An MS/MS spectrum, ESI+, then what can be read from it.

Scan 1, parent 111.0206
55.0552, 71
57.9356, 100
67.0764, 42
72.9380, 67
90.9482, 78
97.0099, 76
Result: Best ion formula, uncertain: C2H8O3P+. This scan alone may not settle the call. Much of the strong signal is not assigned to this ion. Eluted at 981 s.

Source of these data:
Organism or sample type: Mus musculus
Acquired on: Q Exactive
Preparation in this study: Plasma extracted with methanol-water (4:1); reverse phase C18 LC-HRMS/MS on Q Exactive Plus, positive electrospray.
Material: blood plasma
Extract: methanol-water (4:1)
Method: C18 positive, Q Exactive Plus
Strain: C57Bl/6j
Treatment: control diet
Health: healthy
Project: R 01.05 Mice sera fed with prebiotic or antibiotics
